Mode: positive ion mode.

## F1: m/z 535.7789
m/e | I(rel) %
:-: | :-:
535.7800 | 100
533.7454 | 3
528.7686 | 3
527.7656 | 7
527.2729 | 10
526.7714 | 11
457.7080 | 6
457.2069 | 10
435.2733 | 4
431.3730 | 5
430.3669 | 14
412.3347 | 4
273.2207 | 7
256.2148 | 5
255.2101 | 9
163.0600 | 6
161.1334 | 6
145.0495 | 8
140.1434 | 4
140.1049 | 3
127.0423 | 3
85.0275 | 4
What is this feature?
By mass alone: 145.0495 C6H9O4+, 140.1434 C9H18N+. Observed at 4.8 min.

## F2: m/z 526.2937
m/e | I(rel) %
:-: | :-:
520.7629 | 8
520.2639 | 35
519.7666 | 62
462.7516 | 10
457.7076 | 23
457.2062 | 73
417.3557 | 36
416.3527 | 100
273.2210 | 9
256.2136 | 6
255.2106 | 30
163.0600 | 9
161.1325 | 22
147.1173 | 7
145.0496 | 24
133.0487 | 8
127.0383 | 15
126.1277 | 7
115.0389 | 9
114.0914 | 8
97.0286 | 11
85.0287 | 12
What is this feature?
By mass alone: 163.0600 C6H11O5+, 161.1325 C12H17+, 147.1173 C11H15+, 145.0496 C6H9O4+, 126.1277 C8H16N+, 115.0389 C5H7O3+, 114.0914 C6H12NO+, 97.0286 C5H5O2+, 85.0287 C4H5O2+. Observed at 4.5 min.

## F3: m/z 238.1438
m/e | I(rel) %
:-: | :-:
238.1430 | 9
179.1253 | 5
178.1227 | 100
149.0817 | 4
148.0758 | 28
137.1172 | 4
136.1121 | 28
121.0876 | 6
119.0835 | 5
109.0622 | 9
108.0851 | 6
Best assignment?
Likely formula C13H19NO3 ([M+H]+, ion C13H20NO3+). Observed at 5.4 min.
Annotated peaks: 238.1430 C13H20NO3+ (precursor); 178.1227 C11H16NO+ (loss of C2H4O2); 148.0758 C9H10NO+ (loss of C4H10O2); 136.1121 C9H14N+ (loss of C4H6O3)

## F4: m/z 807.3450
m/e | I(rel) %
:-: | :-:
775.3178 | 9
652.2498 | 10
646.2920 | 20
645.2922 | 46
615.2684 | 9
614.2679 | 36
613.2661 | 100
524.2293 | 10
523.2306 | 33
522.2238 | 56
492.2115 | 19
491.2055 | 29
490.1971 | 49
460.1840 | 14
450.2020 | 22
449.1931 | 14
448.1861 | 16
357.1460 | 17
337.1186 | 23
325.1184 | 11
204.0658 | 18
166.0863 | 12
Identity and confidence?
Tentatively C=CC1=C(C)C(Cc2[nH]c(C3c4[nH]c(Cc5[nH]c(C=O)c(C)c5CCOC5OC(CO)C(O)C(O)C5O)c(C)c4C(=O)C3C(=O)OC)c(CCC(=O)O)c2C)NC1=O or a related isomer (C41H50N4O13, [M+H]+). Likely class: Tetrapyrroles and derivatives. Observed at 4.7 min.
Chance of each structure for C41H50N4O13 [M+H]+: C=CC1=C(C)C(Cc2[nH]c(C3c4[nH]c(Cc5[nH]c(C=O)c(C)c5CCOC5OC(CO)C(O)C(O)C5O)c(C)c4C(=O)C3C(=O)OC)c(CCC(=O)O)c2C)NC1=O 0.50; something else 0.50
Annotated peaks: 775.3178 C40H47N4O12+ (loss of CH4O); 652.2498 C33H38N3O11+ (loss of C8H13NO2); 646.2920 C39H40N3O6+ (loss of C2H11NO7); 645.2922 C35H41N4O8+ (loss of C6H10O5); 522.2238 C28H32N3O7+; 492.2115 C27H30N3O6+; 490.1971 C27H28N3O6+; 460.1840 C23H28N2O8+•; 450.2020 C25H28N3O5+; 449.1931 C22H29N2O8+; 448.1861 C25H26N3O5+; 357.1460 C22H19N3O2+•; 325.1184 C18H17N2O4+; 204.0658 C11H10NO3+; 166.0863 C9H12NO2+

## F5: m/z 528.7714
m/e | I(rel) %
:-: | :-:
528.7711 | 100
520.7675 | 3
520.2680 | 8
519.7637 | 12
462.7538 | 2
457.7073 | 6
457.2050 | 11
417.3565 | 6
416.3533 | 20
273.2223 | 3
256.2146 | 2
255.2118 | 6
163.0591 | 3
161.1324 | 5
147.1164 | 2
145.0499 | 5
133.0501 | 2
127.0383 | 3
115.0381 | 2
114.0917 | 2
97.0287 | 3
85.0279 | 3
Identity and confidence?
By mass alone: 161.1324 C12H17+, 147.1164 C11H15+, 114.0917 C6H12NO+, 97.0287 C5H5O2+, 85.0279 C4H5O2+. Observed at 4.6 min.

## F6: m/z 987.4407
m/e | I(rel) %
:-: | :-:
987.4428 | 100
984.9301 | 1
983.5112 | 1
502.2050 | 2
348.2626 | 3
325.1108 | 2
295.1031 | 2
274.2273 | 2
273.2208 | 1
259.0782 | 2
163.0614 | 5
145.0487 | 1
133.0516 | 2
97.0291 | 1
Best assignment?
Likely formula C45H72O22 ([M+Na]+, ion C45H72NaO22+). Another ion of the same compound would help confirm this. Observed at 5.0 min.
Annotated peaks: 987.4428 C45H72NaO22+ (precursor); 502.2050 C23H34O12+•; 325.1108 C10H22NaO10+; 295.1031 C11H19O9+; 273.2208 C19H29O+; 259.0782 C9H16NaO7+; 145.0487 C6H9O4+; 97.0291 C5H5O2+

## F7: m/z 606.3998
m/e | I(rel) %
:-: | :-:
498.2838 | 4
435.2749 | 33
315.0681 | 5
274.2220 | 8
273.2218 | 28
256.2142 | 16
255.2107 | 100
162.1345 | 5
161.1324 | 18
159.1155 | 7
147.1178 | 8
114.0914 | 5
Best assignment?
Tentative composition C34H56NO8+. Likely class: Steroids and steroid derivatives. Observed at 5.6 min.
Annotated peaks: 435.2749 C25H39O6+ (loss of C9H17NO2); 273.2218 C19H29O+; 255.2107 C19H27+; 161.1324 C12H17+; 114.0914 C6H12NO+

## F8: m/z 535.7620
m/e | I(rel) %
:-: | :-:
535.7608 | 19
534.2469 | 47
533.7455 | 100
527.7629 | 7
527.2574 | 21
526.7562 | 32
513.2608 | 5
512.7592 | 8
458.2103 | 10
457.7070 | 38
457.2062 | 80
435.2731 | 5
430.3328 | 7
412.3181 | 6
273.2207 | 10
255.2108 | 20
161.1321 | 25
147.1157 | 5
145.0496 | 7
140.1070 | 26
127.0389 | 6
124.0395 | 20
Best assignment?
By mass alone: 161.1321 C12H17+, 145.0496 C6H9O4+, 140.1070 C8H14NO+, 127.0389 C6H7O3+, 124.0395 C6H6NO2+. Observed at 4.4 min.

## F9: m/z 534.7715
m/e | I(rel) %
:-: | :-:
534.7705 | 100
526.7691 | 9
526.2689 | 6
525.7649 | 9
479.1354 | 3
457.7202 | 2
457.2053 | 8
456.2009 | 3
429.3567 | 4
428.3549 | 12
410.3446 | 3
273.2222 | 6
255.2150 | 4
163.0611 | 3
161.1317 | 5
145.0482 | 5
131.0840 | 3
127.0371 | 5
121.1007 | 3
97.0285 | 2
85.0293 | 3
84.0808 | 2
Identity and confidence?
By mass alone: 161.1317 C12H17+, 121.1007 C9H13+, 97.0285 C5H5O2+, 84.0808 C5H10N+. Often a marker: 84.0808 (lysine or pipecolate immonium); isomers are possible. Observed at 4.6 min.

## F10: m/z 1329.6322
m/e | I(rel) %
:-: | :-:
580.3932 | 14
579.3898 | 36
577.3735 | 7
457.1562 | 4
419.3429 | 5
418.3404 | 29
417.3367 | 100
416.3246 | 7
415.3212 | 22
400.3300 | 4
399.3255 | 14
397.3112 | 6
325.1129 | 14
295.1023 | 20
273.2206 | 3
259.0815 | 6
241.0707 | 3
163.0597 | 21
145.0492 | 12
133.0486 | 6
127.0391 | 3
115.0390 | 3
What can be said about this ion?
Tentative composition C61H101O31+. Observed at 4.5 min.
Annotated peaks: 417.3367 C27H45O3+; 415.3212 C27H43O3+; 399.3255 C27H43O2+; 397.3112 C27H41O2+; 325.1129 C12H21O10+; 295.1023 C11H19O9+; 259.0815 C11H15O7+; 163.0597 C6H11O5+; 145.0492 C6H9O4+; 133.0486 C5H9O4+

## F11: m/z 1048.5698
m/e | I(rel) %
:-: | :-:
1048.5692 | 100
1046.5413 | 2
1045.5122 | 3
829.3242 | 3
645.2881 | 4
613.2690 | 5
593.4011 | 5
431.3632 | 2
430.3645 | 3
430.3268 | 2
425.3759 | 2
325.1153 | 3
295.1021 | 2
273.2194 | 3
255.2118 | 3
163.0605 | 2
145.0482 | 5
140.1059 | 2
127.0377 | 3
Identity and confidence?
Tentative composition C51H86NO21+. Observed at 4.8 min.

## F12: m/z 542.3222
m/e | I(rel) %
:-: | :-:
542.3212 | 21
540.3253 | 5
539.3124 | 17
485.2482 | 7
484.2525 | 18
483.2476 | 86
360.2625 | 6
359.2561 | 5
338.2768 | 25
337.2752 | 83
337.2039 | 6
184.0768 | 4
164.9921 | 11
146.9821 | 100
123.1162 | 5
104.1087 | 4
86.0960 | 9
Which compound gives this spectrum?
Likely formula C26H50NO7P ([M+Na]+, ion C26H50NNaO7P+). Likely class: Glycerophospholipids. Observed at 6.7 min.
Annotated peaks: 542.3212 C26H50NNaO7P+ (precursor); 483.2476 C23H41NaO7P+ (loss of C3H9N); 360.2625 C17H40NNaO3P+ (loss of C9H10O4); 359.2561 C21H36NaO3+ (loss of C5H14NO4P); 164.9921 C2H7NaO5P+; 146.9821 C2H5NaO4P+; 123.1162 C9H15+; 86.0960 C5H12N+

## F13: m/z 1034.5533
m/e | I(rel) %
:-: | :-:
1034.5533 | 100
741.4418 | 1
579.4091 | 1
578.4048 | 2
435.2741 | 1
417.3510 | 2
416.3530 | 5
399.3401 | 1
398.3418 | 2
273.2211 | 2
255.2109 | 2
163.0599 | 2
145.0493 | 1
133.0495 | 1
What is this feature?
Likely Tomatine, CC1CCC2(NC1)OC1CC3C4CCC5CC(OC6OC(CO)C(OC7OC(CO)C(O)C(OC8OCC(O)C(O)C8O)C7OC7OC(CO)C(O)C(O)C7O)C(O)C6O)CCC5(C)C4CCC3(C)C1C2C or a close isomer (C50H83NO21, [M+H]+). Likely class: Steroids and steroid derivatives. Observed at 4.5 min.
Chance of each structure for C50H83NO21 [M+H]+: Tomatine, CC1CCC2(NC1)OC1CC3C4CCC5CC(OC6OC(CO)C(OC7OC(CO)C(O)C(OC8OCC(O)C(O)C8O)C7OC7OC(CO)C(O)C(O)C7O)C(O)C6O)CCC5(C)C4CCC3(C)C1C2C 0.88; CC1CCC2(NC1)OC1CC3C4CCC5CC(OC6OC(CO)C(OC7OC(CO)C(OC8OCC(O)C(O)C8O)C(O)C7OC7OC(CO)C(O)C(O)C7O)C(O)C6O)CCC5(C)C4CCC3(C)C1C2C 0.04; something else 0.08
Annotated peaks: 1034.5533 C50H84NO21+ (precursor); 741.4418 C39H65O13+; 578.4048 C33H56NO7+; 435.2741 C25H39O6+; 417.3510 C31H45+; 416.3530 C27H46NO2+; 398.3418 C27H44NO+; 273.2211 C19H29O+; 255.2109 C19H27+; 163.0599 C6H11O5+; 145.0493 C6H9O4+; 133.0495 C5H9O4+

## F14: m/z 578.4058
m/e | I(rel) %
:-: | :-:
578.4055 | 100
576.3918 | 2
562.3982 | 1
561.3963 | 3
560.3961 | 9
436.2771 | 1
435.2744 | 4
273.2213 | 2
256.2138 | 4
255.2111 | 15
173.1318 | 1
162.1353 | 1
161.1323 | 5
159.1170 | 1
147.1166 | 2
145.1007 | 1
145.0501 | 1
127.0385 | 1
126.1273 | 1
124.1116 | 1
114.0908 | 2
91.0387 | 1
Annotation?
Likely CC1CCC2(NC1)OC1CC3C4CCC5CC(OC6OC(CO)C(O)C(O)C6O)CCC5(C)C4CCC3(C)C1C2C or a close isomer (C33H55NO7, [M+H]+). Likely class: Steroids and steroid derivatives. Observed at 4.6 min.
Chance of each structure for C33H55NO7 [M+H]+: CC1CCC2(NC1)OC1CC3C4CCC5CC(OC6OC(CO)C(O)C(O)C6O)CCC5(C)C4CCC3(C)C1C2C 0.71; something else 0.29
Annotated peaks: 578.4055 C33H56NO7+ (precursor); 560.3961 C33H54NO6+ (loss of H2O); 435.2744 C25H39O6+ (loss of C8H17NO); 273.2213 C19H29O+; 255.2111 C19H27+; 173.1318 C13H17+; 161.1323 C12H17+; 159.1170 C12H15+; 147.1166 C11H15+; 145.1007 C11H13+; 145.0501 C6H9O4+; 126.1273 C8H16N+; 124.1116 C8H14N+; 114.0908 C6H12NO+; 91.0387 C3H7O3+

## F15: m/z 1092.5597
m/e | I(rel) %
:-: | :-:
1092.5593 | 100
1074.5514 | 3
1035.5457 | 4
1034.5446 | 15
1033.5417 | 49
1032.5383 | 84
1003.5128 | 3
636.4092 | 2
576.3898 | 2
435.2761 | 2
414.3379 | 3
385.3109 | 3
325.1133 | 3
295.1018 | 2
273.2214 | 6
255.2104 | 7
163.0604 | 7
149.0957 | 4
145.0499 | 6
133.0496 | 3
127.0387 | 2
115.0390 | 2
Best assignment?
Tentative composition C52H86NO23+. Observed at 4.5 min.
Chance of each structure for C52H85NO23 [M+H]+: CC(=O)OC1CC(C)CNC12OC1CC3C4CCC5CC(OC6OC(CO)C(OC7OC(CO)C(O)C(OC8OCC(O)C(O)C8O)C7OC7OC(CO)C(O)C(O)C7O)C(O)C6O)CCC5(C)C4CCC3(C)C1C2C 0.40; something else 0.60
Annotated peaks: 1092.5593 C52H86NO23+ (precursor); 1033.5417 C50H83NO21+•; 1032.5383 C50H82NO21+ (loss of C2H4O2); 273.2214 C19H29O+; 255.2104 C19H27+; 163.0604 C6H11O5+; 149.0957 C10H13O+; 145.0499 C6H9O4+

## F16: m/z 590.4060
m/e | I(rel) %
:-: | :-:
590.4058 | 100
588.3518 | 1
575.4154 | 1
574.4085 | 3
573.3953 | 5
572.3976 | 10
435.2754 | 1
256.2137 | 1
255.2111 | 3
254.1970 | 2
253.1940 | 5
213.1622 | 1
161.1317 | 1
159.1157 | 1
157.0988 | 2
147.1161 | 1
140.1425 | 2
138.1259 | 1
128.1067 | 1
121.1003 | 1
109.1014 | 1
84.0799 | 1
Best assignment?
Likely formula C34H55NO7 ([M+H]+, ion C34H56NO7+). Observed at 4.6 min.

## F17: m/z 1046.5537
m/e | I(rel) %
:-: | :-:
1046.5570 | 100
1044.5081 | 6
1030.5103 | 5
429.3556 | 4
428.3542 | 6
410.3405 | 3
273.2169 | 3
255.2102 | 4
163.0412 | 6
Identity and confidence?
Tentative composition C51H84NO21+. Observed at 4.7 min.

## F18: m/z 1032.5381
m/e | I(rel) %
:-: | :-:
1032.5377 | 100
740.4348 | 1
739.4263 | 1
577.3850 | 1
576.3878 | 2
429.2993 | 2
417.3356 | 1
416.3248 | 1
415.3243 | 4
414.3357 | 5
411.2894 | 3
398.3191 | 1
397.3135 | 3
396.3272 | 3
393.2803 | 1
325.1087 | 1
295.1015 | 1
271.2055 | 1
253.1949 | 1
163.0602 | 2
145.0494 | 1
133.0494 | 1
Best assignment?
Tentatively CC1CC(O)C2C(C)C3C(CC4C5CC=C6CC(OC7OC(CO)C(OC8OC(CO)C(O)C(OC9OCC(O)C(O)C9O)C8OC8OC(CO)C(O)C(O)C8O)C(O)C7O)CCC6(C)C5CCC43C)N2C1 or a related isomer (C50H81NO21, [M+H]+). Likely class: Steroids and steroid derivatives. Observed at 4.5 min.
Annotated peaks: 1032.5377 C50H82NO21+ (precursor); 740.4348 C39H64O13+•; 739.4263 C39H63O13+; 576.3878 C33H54NO7+; 429.2993 C27H41O4+; 417.3356 C27H45O3+; 415.3243 C30H41N+•; 414.3357 C27H44NO2+; 411.2894 C27H39O3+; 396.3272 C27H42NO+; 295.1015 C11H19O9+; 271.2055 C19H27O+; 253.1949 C19H25+; 163.0602 C6H11O5+; 145.0494 C6H9O4+; 133.0494 C5H9O4+

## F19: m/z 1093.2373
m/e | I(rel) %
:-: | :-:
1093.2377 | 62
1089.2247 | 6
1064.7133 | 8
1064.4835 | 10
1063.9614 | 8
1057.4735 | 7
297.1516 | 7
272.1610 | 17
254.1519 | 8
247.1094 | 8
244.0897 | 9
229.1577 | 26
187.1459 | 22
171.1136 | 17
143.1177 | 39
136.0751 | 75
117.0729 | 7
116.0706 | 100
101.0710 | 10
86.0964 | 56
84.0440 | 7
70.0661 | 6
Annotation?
By mass alone: 143.1177 C7H15N2O+, 116.0706 C5H10NO2+, 101.0710 C4H9N2O+, 86.0964 C5H12N+, 84.0440 C4H6NO+. Often a marker: 86.0964 (leucine or isoleucine immonium); isomers are possible. Observed at 5.2 min.

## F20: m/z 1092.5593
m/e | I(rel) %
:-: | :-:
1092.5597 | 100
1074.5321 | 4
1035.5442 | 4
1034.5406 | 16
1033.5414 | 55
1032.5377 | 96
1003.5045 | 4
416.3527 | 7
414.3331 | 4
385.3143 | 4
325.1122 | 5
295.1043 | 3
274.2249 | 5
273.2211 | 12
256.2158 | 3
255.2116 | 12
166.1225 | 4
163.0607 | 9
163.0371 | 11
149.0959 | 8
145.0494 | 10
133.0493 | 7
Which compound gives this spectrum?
Tentative composition C52H86NO23+. Observed at 4.6 min.
Chance of each structure for C52H85NO23 [M+H]+: CC(=O)OC1CC(C)CNC12OC1CC3C4CCC5CC(OC6OC(CO)C(OC7OC(CO)C(O)C(OC8OCC(O)C(O)C8O)C7OC7OC(CO)C(O)C(O)C7O)C(O)C6O)CCC5(C)C4CCC3(C)C1C2C 0.40; something else 0.60
Annotated peaks: 1092.5597 C52H86NO23+ (precursor); 1033.5414 C50H83NO21+•; 1032.5377 C50H82NO21+ (loss of C2H4O2); 416.3527 C27H46NO2+; 325.1122 C12H21O10+; 273.2211 C19H29O+; 255.2116 C19H27+; 166.1225 C10H16NO+; 163.0607 C6H11O5+; 149.0959 C10H13O+; 145.0494 C6H9O4+; 133.0493 C5H9O4+

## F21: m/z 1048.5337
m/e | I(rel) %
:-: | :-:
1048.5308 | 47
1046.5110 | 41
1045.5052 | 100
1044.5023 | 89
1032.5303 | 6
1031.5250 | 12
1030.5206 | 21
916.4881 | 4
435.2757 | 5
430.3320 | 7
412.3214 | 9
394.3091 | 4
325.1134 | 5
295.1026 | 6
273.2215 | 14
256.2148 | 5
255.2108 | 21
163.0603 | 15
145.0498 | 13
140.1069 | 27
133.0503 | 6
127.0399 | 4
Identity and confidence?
Composition C50H82NO22+; not identified further. This scan alone may not settle the call. Observed at 4.4 min.

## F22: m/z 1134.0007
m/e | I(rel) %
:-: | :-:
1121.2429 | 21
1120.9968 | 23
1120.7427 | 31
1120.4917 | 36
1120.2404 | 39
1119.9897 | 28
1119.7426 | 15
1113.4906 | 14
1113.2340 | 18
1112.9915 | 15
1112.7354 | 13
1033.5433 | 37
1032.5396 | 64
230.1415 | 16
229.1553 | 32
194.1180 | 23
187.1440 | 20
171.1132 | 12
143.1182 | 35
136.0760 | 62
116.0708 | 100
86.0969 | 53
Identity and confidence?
By mass alone: 143.1182 C7H15N2O+, 136.0760 C8H10NO+, 116.0708 C5H10NO2+, 86.0969 C5H12N+. Often a marker: 136.0760 (tyrosine immonium), 86.0969 (leucine or isoleucine immonium); isomers are possible. Observed at 5.1 min.

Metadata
Source given for the study: food metagenome
MS platform: maXis
Material: food and beverage
Method: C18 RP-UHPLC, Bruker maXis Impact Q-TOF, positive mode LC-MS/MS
Extract: ethanol
Project: Global Foodomics dataset 3500
